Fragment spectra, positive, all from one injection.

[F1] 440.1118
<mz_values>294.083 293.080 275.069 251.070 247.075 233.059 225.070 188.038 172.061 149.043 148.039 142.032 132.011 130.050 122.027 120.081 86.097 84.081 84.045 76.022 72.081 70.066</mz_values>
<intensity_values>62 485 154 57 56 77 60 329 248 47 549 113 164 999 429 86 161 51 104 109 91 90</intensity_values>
<label>"" "C10H17N2O6S+ loss of C8H5NO2" "C10H15N2O5S+ loss of C8H7NO3" "" "" "" "" "C7H10NO3S+" "C7H10NO4+" "" "C8H6NO2+" "C6H8NOS+" "C4H6NO2S+" "C5H8NO3+" "C3H8NO2S+" "C8H10N+" "C5H12N+" "C5H10N+" "C4H6NO+" "C2H6NS+" "C4H10N+" "C4H8N+"</label>
Assignment: Ion C18H22N3O8S+, likely [M+H]+ of C18H21N3O8S; structure open. Estimated probability 0.77. Retention time: 133 s.
Candidates for C18H21N3O8S [M+H]+, with the chance of each: CC(=O)NC(CCC(=O)NC(CSC(=O)c1ccccc1NC=O)C(=O)O)C(=O)O (in silico) (12%); none of these (88%)

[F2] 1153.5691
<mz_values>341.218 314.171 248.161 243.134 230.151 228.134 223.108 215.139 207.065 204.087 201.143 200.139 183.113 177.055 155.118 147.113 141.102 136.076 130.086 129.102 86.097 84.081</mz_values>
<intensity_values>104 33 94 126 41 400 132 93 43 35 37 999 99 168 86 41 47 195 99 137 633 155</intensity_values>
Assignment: Small ions: 136.076 C8H10NO+, 129.102 C6H13N2O+, 86.097 C5H12N+, 84.081 C5H10N+. Retention time: 133 s.

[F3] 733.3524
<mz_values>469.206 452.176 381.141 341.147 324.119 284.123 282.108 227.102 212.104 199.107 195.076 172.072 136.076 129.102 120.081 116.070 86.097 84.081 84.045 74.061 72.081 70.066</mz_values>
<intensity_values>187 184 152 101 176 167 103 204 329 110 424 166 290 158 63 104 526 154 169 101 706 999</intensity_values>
<label>"" "" "" "" "" "C12H18N3O5+" "" "C10H15N2O4+" "C9H14N3O3+" "C9H15N2O3+" "C9H11N2O3+" "C6H10N3O3+" "C8H10NO+" "C6H13N2O+" "C8H10N+" "C5H10NO2+" "C5H12N+" "C5H10N+" "C4H6NO+" "C3H8NO+" "C4H10N+" "C4H8N+"</label>
Assignment: Ion formula probably C33H49N8O11+. Estimated probability 0.71. Retention time: 142 s.

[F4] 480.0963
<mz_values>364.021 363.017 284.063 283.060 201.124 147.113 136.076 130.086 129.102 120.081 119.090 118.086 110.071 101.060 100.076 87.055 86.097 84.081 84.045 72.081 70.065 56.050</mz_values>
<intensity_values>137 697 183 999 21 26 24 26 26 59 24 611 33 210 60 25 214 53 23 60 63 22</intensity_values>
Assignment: Small ions: 120.081 C8H10N+, 118.086 C5H12NO2+, 86.097 C5H12N+, 84.081 C5H10N+, 72.081 C4H10N+, 70.065 C4H8N+. Retention time: 147 s.

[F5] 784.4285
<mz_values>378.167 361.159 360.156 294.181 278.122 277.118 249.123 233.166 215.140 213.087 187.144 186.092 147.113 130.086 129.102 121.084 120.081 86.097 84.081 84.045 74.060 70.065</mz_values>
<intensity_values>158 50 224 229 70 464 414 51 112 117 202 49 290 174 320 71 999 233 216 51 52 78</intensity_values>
<label>"" "" "" "C15H24N3O3+" "" "C14H17N2O4+" "C13H17N2O3+" "C14H21N2O+" "C10H19N2O3+" "" "C9H19N2O2+" "C12H12NO+" "C6H15N2O2+" "C6H12NO2+" "C6H13N2O+" "" "C8H10N+" "C5H12N+" "C5H10N+" "C4H6NO+" "C3H8NO+" "C4H8N+"</label>
Assignment: Ion C39H58N7O10+, likely [M+H]+ of C39H57N7O10; structure open. This scan alone may not settle the call. Estimated probability 0.76. Retention time: 153 s.

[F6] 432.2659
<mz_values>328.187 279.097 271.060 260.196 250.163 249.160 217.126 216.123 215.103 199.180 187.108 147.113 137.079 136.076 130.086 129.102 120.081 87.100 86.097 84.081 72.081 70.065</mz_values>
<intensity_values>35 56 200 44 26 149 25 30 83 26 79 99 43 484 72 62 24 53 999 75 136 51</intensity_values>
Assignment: Small ions: 147.113 C6H15N2O2+, 86.097 C5H12N+, 84.081 C5H10N+, 72.081 C4H10N+, 70.065 C4H8N+. Retention time: 156 s.

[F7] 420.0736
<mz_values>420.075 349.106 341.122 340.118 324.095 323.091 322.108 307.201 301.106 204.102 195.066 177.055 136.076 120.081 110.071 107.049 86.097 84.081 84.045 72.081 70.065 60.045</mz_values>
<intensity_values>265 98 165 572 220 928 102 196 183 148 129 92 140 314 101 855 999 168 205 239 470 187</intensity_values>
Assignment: Losses from the precursor: SO3 to 340.118. Small ions: 120.081 C8H10N+, 86.097 C5H12N+, 84.081 C5H10N+, 84.045 C4H6NO+, 72.081 C4H10N+, 70.065 C4H8N+, 60.045 C2H6NO+. Ranked ion formulas (unconfirmed): C19H18NO8S+, score 0.28. Retention time: 157 s.

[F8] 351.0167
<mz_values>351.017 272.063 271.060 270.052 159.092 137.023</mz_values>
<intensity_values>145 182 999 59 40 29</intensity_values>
<label>"C15H11O8S+ precursor" "" "C15H11O5+ loss of SO3" "" "" ""</label>
Assignment: Ion C15H11O8S+, likely [M+H]+ of C15H10O8S; structure open. Estimated probability 0.72. Retention time: 159 s.

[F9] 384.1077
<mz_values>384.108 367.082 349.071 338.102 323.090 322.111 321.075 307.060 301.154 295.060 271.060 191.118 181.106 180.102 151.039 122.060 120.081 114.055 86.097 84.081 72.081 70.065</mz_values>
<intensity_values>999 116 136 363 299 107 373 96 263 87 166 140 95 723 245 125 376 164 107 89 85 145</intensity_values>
<label>"C20H18NO7+ precursor" "C20H15O7+ loss of NH3" "C20H13O6+ loss of H2O + NH3" "C19H16NO5+ loss of CH2O2" "C19H15O5+ loss of CH3NO2" "" "C19H13O5+ loss of CH5NO2" "C18H11O5+ loss of C2H7NO2" "" "C17H11O5+ loss of C3H7NO2" "C15H11O5+ loss of C5H7NO2" "" "" "" "C8H7O3+" "C7H8NO+" "C8H10N+" "C5H8NO2+" "" "C5H10N+" "C4H10N+" "C4H8N+"</label>
Assignment: Ion formula probably C20H18NO7+. Estimated probability 0.87. Retention time: 161 s.

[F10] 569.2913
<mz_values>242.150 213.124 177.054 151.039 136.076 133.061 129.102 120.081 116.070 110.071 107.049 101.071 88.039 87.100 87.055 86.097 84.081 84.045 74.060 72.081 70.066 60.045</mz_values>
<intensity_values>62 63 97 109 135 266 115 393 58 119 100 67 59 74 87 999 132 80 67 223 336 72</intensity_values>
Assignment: Small ions: 129.102 C6H13N2O+, 120.081 C8H10N+, 116.070 C5H10NO2+, 101.071 C4H9N2O+, 88.039 C3H6NO2+, 87.055 C3H7N2O+, 86.097 C5H12N+, 84.081 C5H10N+, 84.045 C4H6NO+, 74.060 C3H8NO+, 72.081 C4H10N+, 70.066 C4H8N+, 60.045 C2H6NO+. Ranked ion formulas (unconfirmed): C24H45N2O13+, score 0.13. Retention time: 162 s.

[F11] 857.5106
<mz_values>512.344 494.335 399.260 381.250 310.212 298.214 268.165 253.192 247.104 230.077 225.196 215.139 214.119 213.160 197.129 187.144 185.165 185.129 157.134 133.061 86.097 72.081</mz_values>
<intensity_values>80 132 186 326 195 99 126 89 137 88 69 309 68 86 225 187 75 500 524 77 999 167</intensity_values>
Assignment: Small ions: 157.134 C8H17N2O+, 86.097 C5H12N+, 72.081 C4H10N+. Retention time: 163 s.

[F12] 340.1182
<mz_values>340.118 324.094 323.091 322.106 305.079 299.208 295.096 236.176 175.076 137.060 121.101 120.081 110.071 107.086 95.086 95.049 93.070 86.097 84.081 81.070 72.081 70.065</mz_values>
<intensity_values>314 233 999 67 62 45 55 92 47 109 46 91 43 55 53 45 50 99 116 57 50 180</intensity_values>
<label>"C19H18NO5+ precursor" "" "C19H15O5+ loss of NH3" "C19H16NO4+ loss of H2O" "C19H13O4+ loss of H2O + NH3" "" "C18H15O4+ loss of CH3NO" "" "C11H11O2+ loss of C8H7NO3" "C8H9O2+" "" "C8H10N+" "" "C8H11+" "C7H11+" "C6H7O+" "C7H9+" "" "C5H10N+" "C6H9+" "C4H10N+" "C4H8N+"</label>
Assignment: Ion formula probably C19H18NO5+. Estimated probability 0.80. Retention time: 163 s.

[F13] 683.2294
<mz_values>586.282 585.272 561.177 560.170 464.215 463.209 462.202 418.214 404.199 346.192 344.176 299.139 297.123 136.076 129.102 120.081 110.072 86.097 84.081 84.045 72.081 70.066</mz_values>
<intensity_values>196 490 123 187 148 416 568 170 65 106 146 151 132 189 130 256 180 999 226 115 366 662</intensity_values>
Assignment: Small ions: 129.102 C6H13N2O+, 120.081 C8H10N+, 86.097 C5H12N+, 84.081 C5H10N+, 84.045 C4H6NO+, 72.081 C4H10N+, 70.066 C4H8N+. Retention time: 166 s.

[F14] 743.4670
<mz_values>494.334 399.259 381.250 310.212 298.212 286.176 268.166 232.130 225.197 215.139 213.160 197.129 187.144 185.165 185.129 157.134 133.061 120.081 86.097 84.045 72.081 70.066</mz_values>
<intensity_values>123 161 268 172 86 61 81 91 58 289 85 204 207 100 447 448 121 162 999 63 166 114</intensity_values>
<label>"" "" "" "C16H28N3O3+" "C15H28N3O3+" "" "C13H22N3O3+" "" "C13H25N2O+" "C10H19N2O3+" "C11H21N2O2+" "C10H17N2O2+" "C9H19N2O2+" "C10H21N2O+" "C9H17N2O2+" "C8H17N2O+" "C4H9N2O3+" "C8H10N+" "C5H12N+" "C4H6NO+" "C4H10N+" "C4H8N+"</label>
Assignment: Ion C34H63N8O10+, likely [M+H]+ of C34H62N8O10; structure open. Estimated probability 0.88. Retention time: 169 s.

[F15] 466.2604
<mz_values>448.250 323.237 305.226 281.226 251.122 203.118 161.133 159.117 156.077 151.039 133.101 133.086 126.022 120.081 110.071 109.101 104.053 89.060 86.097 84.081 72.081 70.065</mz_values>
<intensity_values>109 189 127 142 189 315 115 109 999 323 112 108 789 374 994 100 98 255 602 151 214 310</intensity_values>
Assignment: Losses from the precursor: H2O to 448.250. Small ions: 161.133 C12H17+, 159.117 C12H15+, 133.101 C10H13+, 133.086 C6H13O3+, 120.081 C8H10N+, 109.101 C8H13+, 89.060 C4H9O2+, 86.097 C5H12N+, 84.081 C5H10N+, 72.081 C4H10N+, 70.065 C4H8N+. Retention time: 171 s.

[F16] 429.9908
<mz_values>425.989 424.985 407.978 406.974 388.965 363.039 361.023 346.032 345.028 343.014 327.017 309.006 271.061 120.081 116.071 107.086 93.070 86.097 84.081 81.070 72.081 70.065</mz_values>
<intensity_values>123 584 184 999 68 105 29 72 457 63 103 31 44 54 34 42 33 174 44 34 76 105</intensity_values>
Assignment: Small ions: 120.081 C8H10N+, 86.097 C5H12N+, 72.081 C4H10N+, 70.065 C4H8N+. Retention time: 178 s.

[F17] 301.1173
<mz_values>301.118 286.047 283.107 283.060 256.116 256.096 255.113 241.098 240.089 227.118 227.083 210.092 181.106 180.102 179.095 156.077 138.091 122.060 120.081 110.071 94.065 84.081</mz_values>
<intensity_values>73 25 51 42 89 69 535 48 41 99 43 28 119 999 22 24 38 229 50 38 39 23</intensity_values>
<label>"C16H17N2O4+ precursor" "" "C16H15N2O3+ loss of H2O" "" "" "C15H14NO3+ loss of CH3NO" "C15H15N2O2+ loss of CH2O2" "C14H13N2O2+ loss of C2H4O2" "" "C14H15N2O+ loss of C2H2O3" "" "" "" "C10H14NO2+ loss of C6H3NO2" "" "" "" "C7H8NO+ loss of C9H9NO3" "C8H10N+ loss of C8H7NO4" "" "" ""</label>
Assignment: Ion C16H17N2O4+, likely [M+H]+ of C16H16N2O4; structure open. Estimated probability 0.86. Retention time: 178 s.

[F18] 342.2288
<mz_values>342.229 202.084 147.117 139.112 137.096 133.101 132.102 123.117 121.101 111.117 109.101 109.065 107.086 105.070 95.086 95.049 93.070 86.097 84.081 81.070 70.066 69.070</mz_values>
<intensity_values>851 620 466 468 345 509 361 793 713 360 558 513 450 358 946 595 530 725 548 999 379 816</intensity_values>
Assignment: Small ions: 147.117 C11H15+, 133.101 C10H13+, 123.117 C9H15+, 111.117 C8H15+, 109.101 C8H13+, 107.086 C8H11+, 105.070 C8H9+, 95.086 C7H11+, 93.070 C7H9+, 86.097 C5H12N+, 84.081 C5H10N+, 81.070 C6H9+, 70.066 C4H8N+, 69.070 C5H9+. Ranked ion formulas (unconfirmed): C18H32NO5+, score 0.44. Retention time: 179 s.

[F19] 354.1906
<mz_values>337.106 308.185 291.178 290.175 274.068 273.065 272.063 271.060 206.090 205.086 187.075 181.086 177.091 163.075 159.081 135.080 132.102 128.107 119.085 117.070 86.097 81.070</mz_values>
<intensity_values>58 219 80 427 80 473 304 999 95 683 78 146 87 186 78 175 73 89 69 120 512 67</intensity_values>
<label>"" "C17H26NO4+ loss of CH2O2" "" "C17H24NO3+ loss of CH2O2 + H2O" "" "" "" "" "" "C12H13O3+ loss of C6H15NO3" "C12H11O2+ loss of C6H17NO4" "C10H13O3+ loss of C8H15NO3" "C11H13O2+ loss of C7H15NO4" "C10H11O2+ loss of C8H17NO4" "C11H11O+ loss of C7H17NO5" "C9H11O+" "C6H14NO2+" "C7H14NO+" "C9H11+" "C9H9+" "C5H12N+" "C6H9+"</label>
Assignment: Ion C18H28NO6+, likely [M+H]+ of C18H27NO6; structure open. Estimated probability 0.91. Retention time: 180 s.
Candidates for C18H27NO6 [M+H]+, with the chance of each: CCC(C)C(NC(=O)CC1CCC(=O)C1CC=CCC(=O)O)C(=O)O (48%); none of these (52%)

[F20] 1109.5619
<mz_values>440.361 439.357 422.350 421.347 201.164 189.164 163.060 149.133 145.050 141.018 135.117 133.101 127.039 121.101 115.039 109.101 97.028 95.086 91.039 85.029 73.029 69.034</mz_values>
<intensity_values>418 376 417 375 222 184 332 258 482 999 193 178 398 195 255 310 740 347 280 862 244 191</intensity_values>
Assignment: [M+H]+ of C53H86O24; a weak lead is CC1(C)CC2C3=CCC4C5(C)CCC(OC6OC(C(=O)O)C(O)C(O)C6OC6OC(CO)C(O)C(O)C6OC6OC(CO)C(O)C(O)C6O)C(C)(CO)C5CCC4(C)C3(C)CCC2(C)C(OC2OCC(O)C(O)C2O)C1O or something close to it. What was isolated is the M+2 isotope of that ion. Estimated probability 0.52. Retention time: 181 s.

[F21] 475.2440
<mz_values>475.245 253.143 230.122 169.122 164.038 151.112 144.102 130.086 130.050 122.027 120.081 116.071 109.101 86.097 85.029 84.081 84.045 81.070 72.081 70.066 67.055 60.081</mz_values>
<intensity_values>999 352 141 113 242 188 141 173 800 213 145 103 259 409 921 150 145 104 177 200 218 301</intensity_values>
<label>"C22H39N2O7S+ precursor" "C14H21O4+" "C11H20NO2S+" "C10H17O2+" "C5H10NO3S+" "C10H15O+" "C7H14NO2+" "C6H12NO2+" "C5H8NO3+" "C3H8NO2S+" "C8H10N+" "C5H10NO2+" "C8H13+" "C5H12N+" "C4H5O2+" "C5H10N+" "C4H6NO+" "C6H9+" "C4H10N+" "C4H8N+" "C5H7+" "C3H10N+"</label>
Assignment: Ion formula probably C22H39N2O7S+. Estimated probability 0.68. Retention time: 184 s.
Candidates for C22H38N2O7S [M+H]+, with the chance of each: CCCCCC=CC(CC(=O)OC(CC(=O)[O-])C[N+](C)(C)C)SCC(NC(C)=O)C(=O)O (in silico) (12%); CCCCCC=CC(CC(=O)OC(CCC(=O)[O-])[N+](C)(C)C)SCC(NC(C)=O)C(=O)O (in silico) (3%); none of these (85%)

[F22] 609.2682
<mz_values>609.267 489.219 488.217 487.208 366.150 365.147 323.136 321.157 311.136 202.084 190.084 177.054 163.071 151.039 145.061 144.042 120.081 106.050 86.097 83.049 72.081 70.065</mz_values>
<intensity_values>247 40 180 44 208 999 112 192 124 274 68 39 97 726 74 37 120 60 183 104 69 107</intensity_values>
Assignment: Small ions: 145.061 C5H9N2O3+, 120.081 C8H10N+, 106.050 C3H8NO3+, 86.097 C5H12N+, 72.081 C4H10N+, 70.065 C4H8N+. Retention time: 195 s.

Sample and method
Sample origin: Mus musculus
Instrument: Q Exactive
Study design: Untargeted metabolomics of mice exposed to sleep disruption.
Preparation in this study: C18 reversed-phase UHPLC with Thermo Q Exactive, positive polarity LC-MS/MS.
Treatment: sleep disruption (group not specified)
Method: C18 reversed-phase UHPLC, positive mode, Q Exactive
Strain: C57BL/6N
Data set: ONR MouseStudy
Keywords: Sleep disruption
